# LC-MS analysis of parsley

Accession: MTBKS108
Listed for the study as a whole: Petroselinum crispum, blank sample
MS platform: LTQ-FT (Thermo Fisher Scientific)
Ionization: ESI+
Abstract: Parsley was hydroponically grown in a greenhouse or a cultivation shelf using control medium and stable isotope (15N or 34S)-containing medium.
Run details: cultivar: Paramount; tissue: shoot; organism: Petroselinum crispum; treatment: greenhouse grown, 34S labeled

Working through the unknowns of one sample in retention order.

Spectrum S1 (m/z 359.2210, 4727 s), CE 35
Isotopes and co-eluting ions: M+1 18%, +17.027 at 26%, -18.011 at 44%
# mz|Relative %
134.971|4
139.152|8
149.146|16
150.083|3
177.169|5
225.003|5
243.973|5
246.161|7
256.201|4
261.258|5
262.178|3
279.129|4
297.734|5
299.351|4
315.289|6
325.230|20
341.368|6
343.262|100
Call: The ion is C22H31O4+. A better scan would help confirm this. Some main peaks are unassigned, so the spectrum may be mixed.

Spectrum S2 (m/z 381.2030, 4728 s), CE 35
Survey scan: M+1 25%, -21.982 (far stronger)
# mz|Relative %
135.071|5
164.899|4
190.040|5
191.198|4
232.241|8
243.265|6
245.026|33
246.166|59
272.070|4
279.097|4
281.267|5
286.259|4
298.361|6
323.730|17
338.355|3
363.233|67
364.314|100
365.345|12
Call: The ion is C22H30NaO4+. Another ion of the same compound would help confirm this. Some main peaks are unassigned, so the spectrum may be mixed.

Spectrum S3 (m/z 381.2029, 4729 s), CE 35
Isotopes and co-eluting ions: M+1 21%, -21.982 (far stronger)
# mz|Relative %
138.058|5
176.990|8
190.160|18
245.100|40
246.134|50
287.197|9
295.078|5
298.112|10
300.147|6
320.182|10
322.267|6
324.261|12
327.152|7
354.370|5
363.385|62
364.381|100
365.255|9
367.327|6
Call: The ion is C22H30NaO4+. Another ion of the same compound would help confirm this. Some main peaks are unassigned, so the spectrum may be mixed.

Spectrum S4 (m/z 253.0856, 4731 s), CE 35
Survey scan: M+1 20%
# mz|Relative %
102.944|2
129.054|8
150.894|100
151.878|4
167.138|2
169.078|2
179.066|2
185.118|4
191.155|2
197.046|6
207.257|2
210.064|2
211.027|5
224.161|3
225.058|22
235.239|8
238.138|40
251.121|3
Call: The ion is C16H13O3+. A better scan would help confirm this. Some main peaks are unassigned, so the spectrum may be mixed.

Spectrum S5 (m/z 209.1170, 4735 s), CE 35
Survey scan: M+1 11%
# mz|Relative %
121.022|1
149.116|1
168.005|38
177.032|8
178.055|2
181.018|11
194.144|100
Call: Ion formula probably C12H17O3+. Some main peaks are unassigned, so the spectrum may be mixed.

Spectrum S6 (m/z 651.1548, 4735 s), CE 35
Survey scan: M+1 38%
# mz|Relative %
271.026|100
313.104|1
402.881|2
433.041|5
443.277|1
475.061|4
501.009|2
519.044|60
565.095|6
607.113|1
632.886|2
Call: The ion is C29H31O17+. A better scan would help confirm this.

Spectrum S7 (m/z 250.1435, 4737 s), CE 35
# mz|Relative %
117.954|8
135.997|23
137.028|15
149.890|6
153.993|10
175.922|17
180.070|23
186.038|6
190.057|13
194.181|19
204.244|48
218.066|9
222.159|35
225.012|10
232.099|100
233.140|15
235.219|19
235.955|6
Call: The ion is C14H20NO3+. Another ion of the same compound would help confirm this. Some main peaks are unassigned, so the spectrum may be mixed. The spectrum may be mixed.

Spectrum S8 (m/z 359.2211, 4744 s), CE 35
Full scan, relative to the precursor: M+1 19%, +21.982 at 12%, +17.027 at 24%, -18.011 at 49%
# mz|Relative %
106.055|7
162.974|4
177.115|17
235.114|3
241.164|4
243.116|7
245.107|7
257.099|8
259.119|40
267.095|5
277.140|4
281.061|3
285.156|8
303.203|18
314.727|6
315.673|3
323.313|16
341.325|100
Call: The ion is C22H31O4+. A better scan would help confirm this. Some main peaks are unassigned, so the spectrum may be mixed.

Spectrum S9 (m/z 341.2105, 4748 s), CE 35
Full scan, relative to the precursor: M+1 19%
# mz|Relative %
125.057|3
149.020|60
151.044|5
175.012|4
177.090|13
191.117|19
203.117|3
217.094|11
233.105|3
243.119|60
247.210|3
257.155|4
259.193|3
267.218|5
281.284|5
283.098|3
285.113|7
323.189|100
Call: The ion is C22H29O3+. A better scan would help confirm this. Some main peaks are unassigned, so the spectrum may be mixed.

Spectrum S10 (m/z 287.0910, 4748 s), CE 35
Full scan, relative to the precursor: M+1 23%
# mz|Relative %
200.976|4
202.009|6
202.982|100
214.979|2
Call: Ion formula probably C16H15O5+. A better scan would help confirm this. Some main peaks are unassigned, so the spectrum may be mixed.

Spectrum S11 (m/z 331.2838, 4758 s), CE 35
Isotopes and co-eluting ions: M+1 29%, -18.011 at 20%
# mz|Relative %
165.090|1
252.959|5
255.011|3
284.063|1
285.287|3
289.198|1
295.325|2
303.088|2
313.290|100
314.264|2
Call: Ion formula probably C19H39O4+. A better scan would help confirm this. Some main peaks are unassigned, so the spectrum may be mixed.

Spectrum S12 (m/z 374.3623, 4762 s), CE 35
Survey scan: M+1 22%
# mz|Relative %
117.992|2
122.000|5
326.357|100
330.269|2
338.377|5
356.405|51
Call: Ion formula probably C22H48NO3+. A better scan would help confirm this.

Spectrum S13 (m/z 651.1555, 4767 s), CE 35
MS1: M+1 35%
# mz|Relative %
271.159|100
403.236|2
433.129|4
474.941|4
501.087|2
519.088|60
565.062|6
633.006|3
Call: The ion is C29H31O17+. A better scan would help confirm this. Some main peaks are unassigned, so the spectrum may be mixed.

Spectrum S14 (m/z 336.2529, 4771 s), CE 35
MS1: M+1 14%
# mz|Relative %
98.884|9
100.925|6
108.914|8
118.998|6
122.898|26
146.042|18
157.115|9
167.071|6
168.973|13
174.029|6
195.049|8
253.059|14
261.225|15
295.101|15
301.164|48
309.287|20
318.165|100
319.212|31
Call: Ion formula probably C20H34NO3+. Some main peaks are unassigned, so the spectrum may be mixed.

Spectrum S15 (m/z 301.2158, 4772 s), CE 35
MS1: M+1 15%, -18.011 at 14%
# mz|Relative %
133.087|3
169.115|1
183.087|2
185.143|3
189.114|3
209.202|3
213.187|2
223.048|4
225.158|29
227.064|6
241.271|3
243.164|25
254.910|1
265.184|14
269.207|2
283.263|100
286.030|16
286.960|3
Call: Ion formula probably C20H29O2+. A better scan would help confirm this. Some main peaks are unassigned, so the spectrum may be mixed.

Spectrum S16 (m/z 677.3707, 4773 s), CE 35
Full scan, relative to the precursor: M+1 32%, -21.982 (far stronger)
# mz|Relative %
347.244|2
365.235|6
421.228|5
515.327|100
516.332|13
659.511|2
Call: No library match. Formula candidates: C35H60NaO7P2+ (93% of fragment height).

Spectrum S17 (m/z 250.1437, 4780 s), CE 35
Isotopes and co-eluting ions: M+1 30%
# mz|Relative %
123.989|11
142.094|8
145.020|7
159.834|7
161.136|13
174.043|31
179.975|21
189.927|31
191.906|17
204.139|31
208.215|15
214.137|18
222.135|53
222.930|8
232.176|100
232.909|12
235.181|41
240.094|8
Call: Ion formula probably C14H20NO3+. Some main peaks are unassigned, so the spectrum may be mixed.

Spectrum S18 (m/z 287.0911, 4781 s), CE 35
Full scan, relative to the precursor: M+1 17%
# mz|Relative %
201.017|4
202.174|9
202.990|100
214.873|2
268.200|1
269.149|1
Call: The ion is C16H15O5+. A better scan would help confirm this. Some main peaks are unassigned, so the spectrum may be mixed.

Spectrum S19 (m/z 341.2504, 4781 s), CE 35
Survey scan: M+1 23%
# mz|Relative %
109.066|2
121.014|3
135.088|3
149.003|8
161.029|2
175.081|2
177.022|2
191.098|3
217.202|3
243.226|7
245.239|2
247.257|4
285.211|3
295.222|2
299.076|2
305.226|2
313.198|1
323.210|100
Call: Ion formula probably C20H37O2S+. A better scan would help confirm this. Some main peaks are unassigned, so the spectrum may be mixed.

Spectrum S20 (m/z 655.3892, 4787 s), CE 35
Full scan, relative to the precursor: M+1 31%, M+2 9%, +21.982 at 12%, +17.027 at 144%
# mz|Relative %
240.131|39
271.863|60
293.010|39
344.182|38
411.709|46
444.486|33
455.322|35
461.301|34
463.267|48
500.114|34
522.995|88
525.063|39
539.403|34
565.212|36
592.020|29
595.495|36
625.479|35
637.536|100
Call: Ion formula probably C31H59O14+. Another ion of the same compound would help confirm this. Some main peaks are unassigned, so the spectrum may be mixed.

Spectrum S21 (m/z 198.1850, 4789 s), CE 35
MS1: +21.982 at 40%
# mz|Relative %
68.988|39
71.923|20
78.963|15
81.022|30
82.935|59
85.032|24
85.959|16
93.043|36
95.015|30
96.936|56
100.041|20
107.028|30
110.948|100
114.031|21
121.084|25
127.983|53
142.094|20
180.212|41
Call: Ion formula probably C12H24NO+. Some main peaks are unassigned, so the spectrum may be mixed.

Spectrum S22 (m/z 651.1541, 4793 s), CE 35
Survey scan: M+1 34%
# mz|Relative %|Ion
211.095|4|
271.076|100|C19H11O2+
272.105|95|C16H16O4+•
346.259|3|
404.061|5|
433.218|4|
434.123|5|
475.117|4|
476.176|7|
502.075|3|
519.067|23|
520.070|87|C19H20O17+•
566.229|19|
592.539|4|
608.064|5|
615.496|3|
632.934|5|
634.489|8|
Call: The ion is C29H31O17+. A better scan would help confirm this.

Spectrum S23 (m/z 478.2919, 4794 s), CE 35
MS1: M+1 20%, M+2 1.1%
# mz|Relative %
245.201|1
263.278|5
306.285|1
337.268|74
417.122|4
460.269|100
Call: Ion formula probably C23H45NO7P+. A better scan would help confirm this. Some main peaks are unassigned, so the spectrum may be mixed.

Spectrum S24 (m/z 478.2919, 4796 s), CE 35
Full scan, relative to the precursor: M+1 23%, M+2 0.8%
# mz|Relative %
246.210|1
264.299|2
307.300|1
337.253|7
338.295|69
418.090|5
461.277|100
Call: Ion formula probably C23H45NO7P+. A better scan would help confirm this. Some main peaks are unassigned, so the spectrum may be mixed.

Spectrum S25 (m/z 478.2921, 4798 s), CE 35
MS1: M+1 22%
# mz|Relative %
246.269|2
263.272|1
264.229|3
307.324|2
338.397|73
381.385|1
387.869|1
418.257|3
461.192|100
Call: Ion formula probably C23H45NO7P+. A better scan would help confirm this. Some main peaks are unassigned, so the spectrum may be mixed.
